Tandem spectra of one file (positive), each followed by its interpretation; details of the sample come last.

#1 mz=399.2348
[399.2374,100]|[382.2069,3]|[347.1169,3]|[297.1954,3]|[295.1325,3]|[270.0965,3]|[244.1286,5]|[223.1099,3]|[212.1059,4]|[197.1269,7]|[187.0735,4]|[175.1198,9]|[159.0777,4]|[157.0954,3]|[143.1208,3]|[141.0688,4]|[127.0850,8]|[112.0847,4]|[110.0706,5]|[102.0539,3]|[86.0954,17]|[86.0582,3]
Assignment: [M+H]+ of C17H30N6O5; a weak lead is Pyroglutamylisoleucylarginine, CCC(C)C(NC(=O)C1CCC(=O)N1)C(=O)NC(CCCN=C(N)N)C(=O)O or something close to it. This scan alone may not settle the call. RT = 1.0 min.
Peak formulas, by exact mass: m/z 399.2374 precursor | m/z 382.2069 C17H28N5O5+ | m/z 270.0965 C10H14N4O5+• | m/z 244.1286 C10H18N3O4+ | m/z 212.1059 C14H14NO+ | m/z 197.1269 C10H17N2O2+ | m/z 159.0777 C9H9N3+• | m/z 141.0688 C11H9+ | m/z 110.0706 C5H8N3+ | m/z 102.0539 C4H8NO2+ | m/z 86.0954 C5H12N+
Structure candidates for C17H30N6O5 [M+H]+, most likely first: CC(C)CC(NC(=O)C1CCC(=O)N1)C(=O)NC(CCCN=C(N)N)C(=O)O (12%) | Pyroglutamylisoleucylarginine, CCC(C)C(NC(=O)C1CCC(=O)N1)C(=O)NC(CCCN=C(N)N)C(=O)O (5%) | something else (83%)

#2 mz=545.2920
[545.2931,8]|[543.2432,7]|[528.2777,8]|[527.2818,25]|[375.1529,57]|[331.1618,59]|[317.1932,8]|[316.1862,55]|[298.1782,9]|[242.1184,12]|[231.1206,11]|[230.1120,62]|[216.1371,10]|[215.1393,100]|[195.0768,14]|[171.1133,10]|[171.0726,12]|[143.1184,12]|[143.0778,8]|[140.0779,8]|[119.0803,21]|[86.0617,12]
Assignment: C23H41N6O9+; most likely C23H40N6O9 as [M+H]+. No structure assigned. RT = 1.1 min.
Peak formulas, by exact mass: m/z 545.2931 precursor | m/z 527.2818 C23H39N6O8+ | m/z 375.1529 C14H23N4O8+ | m/z 316.1862 C14H26N3O5+ | m/z 298.1782 C19H24NO2+ | m/z 242.1184 C15H16NO2+ | m/z 230.1120 C9H16N3O4+ | m/z 216.1371 C14H18NO+ | m/z 215.1393 C10H19N2O3+ | m/z 195.0768 C9H11N2O3+ | m/z 171.1133 C8H15N2O2+ | m/z 143.1184 C7H15N2O+ | m/z 119.0803 C4H11N2O2+
Structure candidates for C23H40N6O9 [M+H]+, most likely first: CC(C)C(NC(=O)C1CCCN1C(=O)C(NC(=O)C(CCC(N)=O)NC(=O)C(N)C(C)O)C(C)O)C(=O)O (in silico) (12%) | something else (88%)

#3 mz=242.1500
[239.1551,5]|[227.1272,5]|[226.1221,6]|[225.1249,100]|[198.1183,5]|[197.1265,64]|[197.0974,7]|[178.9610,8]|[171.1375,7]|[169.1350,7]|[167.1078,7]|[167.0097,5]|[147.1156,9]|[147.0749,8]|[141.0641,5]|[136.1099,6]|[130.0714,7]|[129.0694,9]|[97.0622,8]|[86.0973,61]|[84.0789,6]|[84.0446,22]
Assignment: Ion formula probably C11H20N3O3+. This scan alone may not settle the call. RT = 1.1 min.
Peak formulas, by exact mass: m/z 197.1265 C10H17N2O2+ | m/z 171.1375 C10H19O2+ | m/z 147.0749 C5H11N2O3+ | m/z 129.0694 C10H9+ | m/z 86.0973 C5H12N+ | m/z 84.0446 C4H6NO+

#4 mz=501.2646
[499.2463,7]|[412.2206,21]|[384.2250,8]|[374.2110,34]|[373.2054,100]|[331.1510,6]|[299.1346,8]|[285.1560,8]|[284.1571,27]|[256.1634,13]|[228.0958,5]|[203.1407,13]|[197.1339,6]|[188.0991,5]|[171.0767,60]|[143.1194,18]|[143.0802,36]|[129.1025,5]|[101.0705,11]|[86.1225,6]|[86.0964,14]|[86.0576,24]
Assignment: C21H37N6O8+; most likely C21H36N6O8 as [M+H]+. No structure assigned. RT = 1.1 min.
Peak formulas, by exact mass: m/z 384.2250 C17H30N5O5+ | m/z 299.1346 C12H19N4O5+ | m/z 285.1560 C12H21N4O4+ | m/z 203.1407 C12H17N3+• | m/z 171.0767 C7H11N2O3+ | m/z 143.0802 C6H11N2O2+ | m/z 129.1025 C6H13N2O+ | m/z 101.0705 C4H9N2O+ | m/z 86.0964 C5H12N+

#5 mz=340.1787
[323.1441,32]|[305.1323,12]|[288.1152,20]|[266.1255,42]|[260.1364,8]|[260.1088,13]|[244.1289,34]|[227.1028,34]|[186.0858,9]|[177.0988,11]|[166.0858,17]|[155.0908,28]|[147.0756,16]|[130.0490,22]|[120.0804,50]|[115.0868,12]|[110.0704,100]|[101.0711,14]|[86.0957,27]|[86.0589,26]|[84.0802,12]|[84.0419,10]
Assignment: Likely Alogliptin, Cn1c(=O)cc(N2CCCC(N)C2)n(Cc2ccccc2C#N)c1=O or a close isomer (C18H21N5O2, [M+H]+). This scan alone may not settle the call. RT = 1.0 min.
Peak formulas, by exact mass: m/z 166.0858 C9H12NO2+ | m/z 120.0804 C8H10N+ | m/z 115.0868 C5H11N2O+ | m/z 110.0704 C5H8N3+ | m/z 101.0711 C4H9N2O+ | m/z 86.0957 C5H12N+ | m/z 86.0589 C4H8NO+ | m/z 84.0802 C5H10N+
Structure candidates for C18H21N5O2 [M+H]+, most likely first: Alogliptin, Cn1c(=O)cc(N2CCCC(N)C2)n(Cc2ccccc2C#N)c1=O (42%) | something else (58%)

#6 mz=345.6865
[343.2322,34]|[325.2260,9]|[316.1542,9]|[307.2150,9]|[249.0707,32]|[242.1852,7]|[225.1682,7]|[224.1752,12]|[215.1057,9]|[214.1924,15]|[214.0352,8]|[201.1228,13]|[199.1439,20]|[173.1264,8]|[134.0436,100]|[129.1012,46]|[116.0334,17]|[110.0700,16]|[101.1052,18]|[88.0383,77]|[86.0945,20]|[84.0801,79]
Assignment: Fragments with one fitting formula: 116.0334 C4H6NO3+, 88.0383 C3H6NO2+, 84.0801 C5H10N+. No confident formula. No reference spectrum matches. RT = 1.1 min

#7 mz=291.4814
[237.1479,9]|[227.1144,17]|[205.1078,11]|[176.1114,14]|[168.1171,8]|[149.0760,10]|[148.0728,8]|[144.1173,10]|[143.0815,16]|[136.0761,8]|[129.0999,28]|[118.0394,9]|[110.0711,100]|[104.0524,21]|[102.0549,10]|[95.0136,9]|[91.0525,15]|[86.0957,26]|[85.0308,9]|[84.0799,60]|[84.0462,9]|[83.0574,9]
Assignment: Fragments with one fitting formula: 86.0957 C5H12N+, 84.0799 C5H10N+. No confident formula. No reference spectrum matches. RT = 1.1 min

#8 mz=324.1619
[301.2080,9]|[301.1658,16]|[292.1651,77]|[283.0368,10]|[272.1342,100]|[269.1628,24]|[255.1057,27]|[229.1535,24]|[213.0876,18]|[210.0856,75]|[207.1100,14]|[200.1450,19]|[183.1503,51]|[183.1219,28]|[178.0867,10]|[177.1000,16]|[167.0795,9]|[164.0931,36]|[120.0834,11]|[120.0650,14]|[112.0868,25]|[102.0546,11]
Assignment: Ion formula probably C20H22NO3+. This scan alone may not settle the call. Much of the strong signal is not assigned to this ion. RT = 0.9 min

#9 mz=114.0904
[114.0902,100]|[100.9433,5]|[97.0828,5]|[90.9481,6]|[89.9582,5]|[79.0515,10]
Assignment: The ion is C6H12NO+. This scan alone may not settle the call. RT = 1.0 min

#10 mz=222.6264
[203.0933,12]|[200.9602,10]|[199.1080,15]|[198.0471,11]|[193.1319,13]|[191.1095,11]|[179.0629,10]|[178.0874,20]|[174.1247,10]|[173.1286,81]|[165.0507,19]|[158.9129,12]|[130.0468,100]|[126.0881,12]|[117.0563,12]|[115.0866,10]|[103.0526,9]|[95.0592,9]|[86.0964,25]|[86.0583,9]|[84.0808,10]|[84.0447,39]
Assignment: No confident formula. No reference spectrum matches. RT = 0.9 min

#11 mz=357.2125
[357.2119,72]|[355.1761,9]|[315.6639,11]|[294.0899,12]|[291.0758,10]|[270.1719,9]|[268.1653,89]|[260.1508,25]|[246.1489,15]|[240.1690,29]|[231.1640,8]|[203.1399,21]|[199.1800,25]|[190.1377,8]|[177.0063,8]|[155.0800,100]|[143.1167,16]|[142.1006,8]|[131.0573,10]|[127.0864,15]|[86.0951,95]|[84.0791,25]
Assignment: Ion formula probably C16H29N4O5+. This scan alone may not settle the call. RT = 1.0 min.
Peak formulas, by exact mass: m/z 357.2119 precursor | m/z 268.1653 C13H22N3O3+ | m/z 260.1508 C15H20N2O2+• | m/z 246.1489 C15H20NO2+ | m/z 240.1690 C12H22N3O2+ | m/z 203.1399 C9H19N2O3+ | m/z 199.1800 C11H23N2O+ | m/z 155.0800 C7H11N2O2+ | m/z 143.1167 C7H15N2O+ | m/z 127.0864 C6H11N2O+ | m/z 86.0951 C5H12N+

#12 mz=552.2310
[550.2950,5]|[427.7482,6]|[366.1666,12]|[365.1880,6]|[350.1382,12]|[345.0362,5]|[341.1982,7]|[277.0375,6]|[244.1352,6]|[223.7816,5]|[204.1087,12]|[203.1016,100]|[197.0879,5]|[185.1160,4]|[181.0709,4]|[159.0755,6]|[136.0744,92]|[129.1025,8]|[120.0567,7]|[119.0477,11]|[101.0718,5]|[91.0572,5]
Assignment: Ion formula probably C24H34N5O10+. RT = 1.0 min.
Peak formulas, by exact mass: m/z 365.1880 C15H29N2O8+ | m/z 350.1382 C21H20NO4+ | m/z 341.1982 C19H25N4O2+ | m/z 204.1087 C6H14N5O3+ | m/z 203.1016 C8H15N2O4+ | m/z 197.0879 C4H13N4O5+ | m/z 185.1160 C10H17O3+ | m/z 159.0755 C6H11N2O3+ | m/z 136.0744 C8H10NO+ | m/z 129.1025 C6H13N2O+ | m/z 101.0718 C4H9N2O+

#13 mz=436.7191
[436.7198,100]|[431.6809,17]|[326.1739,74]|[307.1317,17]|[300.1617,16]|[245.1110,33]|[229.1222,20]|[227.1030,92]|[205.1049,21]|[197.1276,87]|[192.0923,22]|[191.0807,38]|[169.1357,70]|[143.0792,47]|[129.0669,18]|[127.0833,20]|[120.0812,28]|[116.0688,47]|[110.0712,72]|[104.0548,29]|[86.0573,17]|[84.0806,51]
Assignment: Fragments with one fitting formula: 120.0812 C8H10N+, 84.0806 C5H10N+. No confident formula. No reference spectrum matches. RT = 1.1 min

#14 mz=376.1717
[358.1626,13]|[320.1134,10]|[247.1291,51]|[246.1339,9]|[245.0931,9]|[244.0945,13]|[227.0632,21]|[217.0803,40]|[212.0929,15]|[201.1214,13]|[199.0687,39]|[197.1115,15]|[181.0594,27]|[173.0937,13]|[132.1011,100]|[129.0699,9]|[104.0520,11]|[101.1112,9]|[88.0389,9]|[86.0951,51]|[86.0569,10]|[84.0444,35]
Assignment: Ion formula probably C15H26N3O8+. RT = 0.9 min.
Peak formulas, by exact mass: m/z 358.1626 C15H24N3O7+ | m/z 247.1291 C10H19N2O5+ | m/z 246.1339 C11H20NO5+ | m/z 245.0931 C13H13N2O3+ | m/z 244.0945 C14H14NO3+ | m/z 217.0803 C8H13N2O5+ | m/z 212.0929 C13H12N2O+• | m/z 201.1214 C9H17N2O3+ | m/z 197.1115 C6H17N2O5+ | m/z 181.0594 C8H9N2O3+ | m/z 173.0937 C10H11N3+• | m/z 132.1011 C6H14NO2+ | m/z 129.0699 C10H9+ | m/z 88.0389 C3H6NO2+ | m/z 86.0951 C5H12N+ | m/z 84.0444 C4H6NO+
Structure candidates for C15H25N3O8 [M+H]+, most likely first: Glu-Asp-Leu, CC(C)CC(NC(=O)C(CC(=O)O)NC(=O)C(N)CCC(=O)O)C(=O)O (18%) | Glu-Asp-Ile, CCC(C)C(NC(=O)C(CC(=O)O)NC(=O)C(N)CCC(=O)O)C(=O)O (10%) | Asp-Glu-Ile, CCC(C)C(NC(=O)C(CCC(=O)O)NC(=O)C(N)CC(=O)O)C(=O)O (8%) | something else (64%)

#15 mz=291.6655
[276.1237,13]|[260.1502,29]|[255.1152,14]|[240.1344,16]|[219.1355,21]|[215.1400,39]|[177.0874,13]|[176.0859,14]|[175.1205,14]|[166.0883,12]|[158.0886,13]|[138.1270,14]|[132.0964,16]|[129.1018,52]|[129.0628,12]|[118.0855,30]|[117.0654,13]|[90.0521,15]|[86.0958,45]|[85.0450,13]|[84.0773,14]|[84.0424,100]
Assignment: Fragments with one fitting formula: 86.0958 C5H12N+. No confident formula. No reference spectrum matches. RT = 0.8 min

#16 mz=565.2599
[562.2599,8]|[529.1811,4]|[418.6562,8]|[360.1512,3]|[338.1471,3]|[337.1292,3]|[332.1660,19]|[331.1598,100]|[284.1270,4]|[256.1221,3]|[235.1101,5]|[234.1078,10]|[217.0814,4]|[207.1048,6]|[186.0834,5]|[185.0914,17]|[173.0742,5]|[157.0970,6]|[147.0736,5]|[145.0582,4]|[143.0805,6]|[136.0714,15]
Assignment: C25H37N6O9+; most likely C25H36N6O9 as [M+H]+. No structure assigned. Class: Polypeptides. This scan alone may not settle the call. RT = 1.1 min.
Peak formulas, by exact mass: m/z 331.1598 C13H23N4O6+ | m/z 284.1270 C17H18NO3+ | m/z 235.1101 C17H15O+ | m/z 234.1078 C8H16N3O5+ | m/z 185.0914 C8H13N2O3+ | m/z 157.0970 C7H13N2O2+ | m/z 143.0805 C6H11N2O2+ | m/z 136.0714 C3H10N3O3+
Structure candidates for C25H36N6O9 [M+H]+, most likely first: CC(N)C(=O)NC(Cc1ccc(O)cc1)C(=O)N1CCCC1C(=O)NC(CO)C(=O)NCC(=O)NC(C)C(=O)O (in silico) (9%) | CC(NC(=O)CNC(=O)C(CO)NC(=O)C1CCCN1C(=O)C(C)NC(=O)C(N)Cc1ccc(O)cc1)C(=O)O (in silico) (3%) | something else (88%)

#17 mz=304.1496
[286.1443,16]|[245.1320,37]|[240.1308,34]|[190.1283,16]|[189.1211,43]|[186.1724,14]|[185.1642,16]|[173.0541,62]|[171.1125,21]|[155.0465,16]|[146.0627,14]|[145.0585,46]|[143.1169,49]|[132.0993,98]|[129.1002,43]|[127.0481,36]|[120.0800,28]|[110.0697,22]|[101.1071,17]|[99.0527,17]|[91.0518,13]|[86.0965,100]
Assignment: C12H22N3O6+; most likely C12H21N3O6 as [M+H]+. No structure assigned. RT = 0.8 min

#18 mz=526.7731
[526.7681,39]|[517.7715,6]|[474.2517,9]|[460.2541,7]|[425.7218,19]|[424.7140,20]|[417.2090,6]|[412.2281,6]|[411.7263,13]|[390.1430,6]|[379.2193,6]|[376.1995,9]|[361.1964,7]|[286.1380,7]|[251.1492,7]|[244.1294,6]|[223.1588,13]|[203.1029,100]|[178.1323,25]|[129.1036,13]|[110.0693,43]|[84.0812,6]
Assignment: Fragments with one fitting formula: 84.0812 C5H10N+. No confident formula. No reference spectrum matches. RT = 0.9 min

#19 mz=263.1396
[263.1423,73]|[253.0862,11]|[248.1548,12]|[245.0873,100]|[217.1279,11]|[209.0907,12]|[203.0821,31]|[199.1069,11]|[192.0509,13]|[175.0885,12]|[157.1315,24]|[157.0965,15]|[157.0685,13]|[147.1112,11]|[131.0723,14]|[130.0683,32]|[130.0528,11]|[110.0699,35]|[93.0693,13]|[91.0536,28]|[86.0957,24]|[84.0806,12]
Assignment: Fragments with one fitting formula: 147.1112 C6H15N2O2+, 93.0693 C7H9+, 91.0536 C7H7+, 86.0957 C5H12N+, 84.0806 C5H10N+. No confident formula. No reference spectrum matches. RT = 1.1 min

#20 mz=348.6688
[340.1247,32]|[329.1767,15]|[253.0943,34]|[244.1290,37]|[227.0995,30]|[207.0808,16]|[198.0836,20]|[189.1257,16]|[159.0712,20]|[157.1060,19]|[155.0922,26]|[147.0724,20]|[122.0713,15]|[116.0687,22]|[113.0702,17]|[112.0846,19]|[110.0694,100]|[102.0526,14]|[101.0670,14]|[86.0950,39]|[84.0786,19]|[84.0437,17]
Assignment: Fragments with one fitting formula: 113.0702 C5H9N2O+, 86.0950 C5H12N+, 84.0437 C4H6NO+. No confident formula. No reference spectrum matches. RT = 1.0 min

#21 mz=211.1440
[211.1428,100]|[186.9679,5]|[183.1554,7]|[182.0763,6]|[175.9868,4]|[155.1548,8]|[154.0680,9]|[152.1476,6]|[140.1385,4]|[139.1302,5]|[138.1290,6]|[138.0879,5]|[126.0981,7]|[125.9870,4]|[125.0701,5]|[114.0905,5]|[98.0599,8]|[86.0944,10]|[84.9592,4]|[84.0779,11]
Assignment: The ion is C11H19N2O2+. RT = 1.0 min

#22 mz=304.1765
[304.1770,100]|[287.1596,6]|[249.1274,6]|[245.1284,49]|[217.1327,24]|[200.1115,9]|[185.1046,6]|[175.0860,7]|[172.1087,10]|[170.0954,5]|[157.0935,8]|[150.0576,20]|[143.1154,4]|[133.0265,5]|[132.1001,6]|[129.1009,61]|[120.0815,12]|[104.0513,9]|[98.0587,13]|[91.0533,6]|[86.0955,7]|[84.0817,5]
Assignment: [M+H]+ of C15H21N5O2; a weak lead is N=C(N)NCCCC1NC(=O)C(Cc2ccccc2)NC1=O or something close to it. RT = 0.9 min.
Peak formulas, by exact mass: m/z 304.1770 precursor | m/z 245.1284 C14H17N2O2+ | m/z 217.1327 C13H17N2O+ | m/z 175.0860 C10H11N2O+ | m/z 172.1087 C7H14N3O2+ | m/z 170.0954 C12H12N+ | m/z 129.1009 C6H13N2O+ | m/z 120.0815 C8H10N+ | m/z 91.0533 C7H7+ | m/z 86.0955 C5H12N+ | m/z 84.0817 C5H10N+
Structure candidates for C15H21N5O2 [M+H]+, most likely first: N=C(N)NCCCC1NC(=O)C(Cc2ccccc2)NC1=O (53%) | something else (47%)

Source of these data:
Organism listed for the study: Homo sapiens
Mass spectrometer: maXis
Sample: strain: Klebsiella oxytoca MIT 09-7231; material: culture supernatant; medium: brain heart infusion broth; setting: aerobic; method: C18 reverse phase, positive ESI, maXis Impact HD; extract: SPE, 100% methanol elution
Study: HMP cultures full set
